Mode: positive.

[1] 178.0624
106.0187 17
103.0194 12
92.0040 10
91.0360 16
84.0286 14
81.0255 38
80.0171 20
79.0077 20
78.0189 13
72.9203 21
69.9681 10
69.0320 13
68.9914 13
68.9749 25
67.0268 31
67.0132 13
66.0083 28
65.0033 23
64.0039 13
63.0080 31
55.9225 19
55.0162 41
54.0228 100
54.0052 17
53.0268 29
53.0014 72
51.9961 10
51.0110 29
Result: Ion formula probably C8H8N3O2+. A better scan would help confirm this. Much of the strong signal is not assigned to this ion. Retention time: 0.8 min.

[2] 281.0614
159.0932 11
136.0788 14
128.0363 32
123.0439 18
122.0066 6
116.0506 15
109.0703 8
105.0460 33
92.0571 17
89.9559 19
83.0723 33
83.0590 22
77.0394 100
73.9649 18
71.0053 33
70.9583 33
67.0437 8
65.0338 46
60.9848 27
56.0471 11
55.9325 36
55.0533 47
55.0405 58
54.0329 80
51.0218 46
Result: Low-mass fragments fit 55.0533 C4H7+, 54.0329 C3H4N+. Ranked ion formulas (unconfirmed): C9H17N2O4S2+ 0.09. Retention time: 0.8 min.

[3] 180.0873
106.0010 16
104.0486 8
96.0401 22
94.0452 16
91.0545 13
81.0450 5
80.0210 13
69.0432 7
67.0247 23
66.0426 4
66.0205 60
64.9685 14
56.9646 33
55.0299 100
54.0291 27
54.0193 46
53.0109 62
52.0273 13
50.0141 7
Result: Likely formula C7H9N5O ([M+H]+, ion C7H10N5O+). Much of the strong signal is not assigned to this ion. Retention time: 0.8 min.

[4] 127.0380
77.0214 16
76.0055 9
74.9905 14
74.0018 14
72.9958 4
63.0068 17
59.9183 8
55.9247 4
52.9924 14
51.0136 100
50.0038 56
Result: Ion formula probably C6H7O3+. Much of the strong signal is not assigned to this ion. Retention time: 0.9 min.

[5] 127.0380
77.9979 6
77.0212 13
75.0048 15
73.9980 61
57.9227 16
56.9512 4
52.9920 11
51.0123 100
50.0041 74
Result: Ion formula probably C6H7O3+. Much of the strong signal is not assigned to this ion. Retention time: 0.9 min.

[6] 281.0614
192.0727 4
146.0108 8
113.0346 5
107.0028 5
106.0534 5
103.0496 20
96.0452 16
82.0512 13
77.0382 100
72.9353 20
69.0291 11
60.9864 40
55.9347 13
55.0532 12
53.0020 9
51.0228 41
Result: Low-mass fragments fit 55.0532 C4H7+, 51.0228 C4H3+. Ranked ion formulas (unconfirmed): C9H17N2O4S2+ 0.13. Retention time: 0.8 min.

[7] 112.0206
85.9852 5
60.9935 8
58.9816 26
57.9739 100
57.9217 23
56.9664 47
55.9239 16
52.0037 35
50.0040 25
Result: Likely inorganic or metal-containing ion. A better scan would help confirm this. Retention time: 0.9 min.

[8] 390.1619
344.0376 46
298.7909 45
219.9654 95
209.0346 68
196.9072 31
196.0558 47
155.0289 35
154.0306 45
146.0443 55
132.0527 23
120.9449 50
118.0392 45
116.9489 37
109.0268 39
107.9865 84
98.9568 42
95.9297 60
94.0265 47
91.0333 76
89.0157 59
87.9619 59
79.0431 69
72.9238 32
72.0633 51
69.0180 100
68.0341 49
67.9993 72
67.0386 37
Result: Ion formula probably C17H25N3NaO6+. Another ion of the same compound would help confirm this. Much of the strong signal is not assigned to this ion. Retention time: 0.9 min.

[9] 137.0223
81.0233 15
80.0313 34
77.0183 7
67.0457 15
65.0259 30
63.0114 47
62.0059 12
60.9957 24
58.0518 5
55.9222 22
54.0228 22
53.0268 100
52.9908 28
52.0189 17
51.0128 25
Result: The ion is C7H5O3+. A better scan would help confirm this. Much of the strong signal is not assigned to this ion. Retention time: 0.9 min.

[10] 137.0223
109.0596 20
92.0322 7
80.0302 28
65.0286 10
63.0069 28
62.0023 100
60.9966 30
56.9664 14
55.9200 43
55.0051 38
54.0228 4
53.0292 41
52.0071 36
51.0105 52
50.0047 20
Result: The ion is C7H5O3+. A better scan would help confirm this. Much of the strong signal is not assigned to this ion. Retention time: 0.9 min.

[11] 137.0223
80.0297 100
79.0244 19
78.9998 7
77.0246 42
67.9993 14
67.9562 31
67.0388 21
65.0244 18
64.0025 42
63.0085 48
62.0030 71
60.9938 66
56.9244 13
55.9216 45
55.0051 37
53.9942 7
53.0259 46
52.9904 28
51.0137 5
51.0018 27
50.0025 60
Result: The ion is C7H5O3+. A better scan would help confirm this. Much of the strong signal is not assigned to this ion. Retention time: 0.8 min.

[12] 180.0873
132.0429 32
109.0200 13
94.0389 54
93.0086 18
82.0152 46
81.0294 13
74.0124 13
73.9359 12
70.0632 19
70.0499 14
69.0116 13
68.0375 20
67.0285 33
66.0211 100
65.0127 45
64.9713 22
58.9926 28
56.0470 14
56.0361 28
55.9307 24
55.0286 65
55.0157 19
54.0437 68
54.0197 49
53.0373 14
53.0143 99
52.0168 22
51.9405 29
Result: Likely formula C7H9N5O ([M+H]+, ion C7H10N5O+). Retention time: 0.8 min.
Annotated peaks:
- 94.0389 C4H4N3+
- 93.0086 C4HN2O+
- 67.0285 C3H3N2+
- 65.0127 C3HN2+
- 55.0286 C2H3N2+
- 53.0373 C4H5+
- 53.0143 C2HN2+
- 52.0168 C3H2N+
Structure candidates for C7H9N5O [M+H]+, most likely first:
- CN(C)c1nc2nc[nH]c2c(=O)[nH]1 14%
- other 86%

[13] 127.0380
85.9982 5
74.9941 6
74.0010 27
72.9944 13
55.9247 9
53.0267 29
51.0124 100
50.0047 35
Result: Ion formula probably C6H7O3+. Much of the strong signal is not assigned to this ion. Retention time: 0.9 min.

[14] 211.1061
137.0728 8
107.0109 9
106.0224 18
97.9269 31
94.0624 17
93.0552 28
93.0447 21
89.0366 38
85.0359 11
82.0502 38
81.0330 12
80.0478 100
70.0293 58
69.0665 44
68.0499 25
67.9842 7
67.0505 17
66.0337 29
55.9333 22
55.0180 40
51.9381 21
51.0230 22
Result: Ion formula probably C10H15N2O3+. A better scan would help confirm this. Retention time: 0.8 min.
Annotated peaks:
- 93.0552 C3H9O3+
- 93.0447 C5H5N2+
- 89.0366 C7H5+
- 81.0330 C5H5O+
- 80.0478 C5H6N+
- 70.0293 C3H4NO+
- 68.0499 C4H6N+
- 66.0337 C4H4N+
- 55.0180 C3H3O+
- 51.0230 C4H3+

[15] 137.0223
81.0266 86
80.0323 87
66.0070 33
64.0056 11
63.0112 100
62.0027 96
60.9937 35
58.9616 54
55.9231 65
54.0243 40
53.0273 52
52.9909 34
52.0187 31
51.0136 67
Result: The ion is C7H5O3+. A better scan would help confirm this. Much of the strong signal is not assigned to this ion. Retention time: 0.9 min.

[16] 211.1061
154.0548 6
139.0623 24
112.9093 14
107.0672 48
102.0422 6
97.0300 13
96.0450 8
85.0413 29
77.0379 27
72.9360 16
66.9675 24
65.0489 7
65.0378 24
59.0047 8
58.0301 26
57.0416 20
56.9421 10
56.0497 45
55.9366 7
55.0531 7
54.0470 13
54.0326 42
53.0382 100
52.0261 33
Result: Ion formula probably C10H15N2O3+. Retention time: 0.8 min.
Annotated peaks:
- 96.0450 C5H6NO+
- 77.0379 C6H5+
- 65.0378 C5H5+
- 58.0301 C2H4NO+
- 56.0497 C3H6N+
- 54.0326 C3H4N+
- 53.0382 C4H5+
Structure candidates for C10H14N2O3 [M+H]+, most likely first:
- Aprobarbital, C=CCC1(C(C)C)C(=O)NC(=O)NC1=O 10%
- other 90%

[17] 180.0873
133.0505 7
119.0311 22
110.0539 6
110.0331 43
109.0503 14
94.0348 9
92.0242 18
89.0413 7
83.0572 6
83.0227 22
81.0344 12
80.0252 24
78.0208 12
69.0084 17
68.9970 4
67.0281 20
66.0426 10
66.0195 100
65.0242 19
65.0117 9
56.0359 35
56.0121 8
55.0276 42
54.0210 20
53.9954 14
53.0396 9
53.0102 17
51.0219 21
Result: Ion formula probably C7H10N5O+. Retention time: 0.8 min.
Annotated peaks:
- 133.0505 C6H5N4+
- 110.0331 C4H4N3O+
- 109.0503 C4H5N4+
- 92.0242 C4H2N3+
- 83.0227 C3H3N2O+
- 69.0084 C2HN2O+
- 67.0281 C3H3N2+
- 65.0117 C3HN2+
- 56.0121 C2H2NO+
- 55.0276 C2H3N2+
- 53.0396 C4H5+
- 51.0219 C4H3+
Structure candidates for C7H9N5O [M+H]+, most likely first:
- CN(C)c1nc2nc[nH]c2c(=O)[nH]1 18%
- other 82%

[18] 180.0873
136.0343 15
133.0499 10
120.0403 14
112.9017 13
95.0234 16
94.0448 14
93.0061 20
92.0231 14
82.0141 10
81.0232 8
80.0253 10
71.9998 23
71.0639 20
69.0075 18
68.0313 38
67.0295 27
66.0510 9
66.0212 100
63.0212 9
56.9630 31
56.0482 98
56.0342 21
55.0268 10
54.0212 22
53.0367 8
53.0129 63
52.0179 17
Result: Ion formula probably C7H10N5O+. Retention time: 0.8 min.
Annotated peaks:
- 133.0499 C6H5N4+
- 95.0234 C4H3N2O+
- 92.0231 C4H2N3+
- 69.0075 C2HN2O+
- 67.0295 C3H3N2+
- 56.0482 C3H6N+
- 53.0129 C2HN2+
- 52.0179 C3H2N+

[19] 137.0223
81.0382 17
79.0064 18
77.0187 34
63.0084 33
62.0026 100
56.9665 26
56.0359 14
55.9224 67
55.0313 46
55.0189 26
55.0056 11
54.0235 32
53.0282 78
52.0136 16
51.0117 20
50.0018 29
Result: The ion is C7H5O3+. A better scan would help confirm this. Much of the strong signal is not assigned to this ion. Retention time: 0.9 min.

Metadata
Species: Antarctic bacteria
MS platform: Agilent QTOF
Preparation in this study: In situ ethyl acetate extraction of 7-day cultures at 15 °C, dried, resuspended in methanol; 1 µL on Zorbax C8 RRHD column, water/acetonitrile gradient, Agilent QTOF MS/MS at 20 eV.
Medium: YES
Treatment: lipopolysaccharide (LPS)
Data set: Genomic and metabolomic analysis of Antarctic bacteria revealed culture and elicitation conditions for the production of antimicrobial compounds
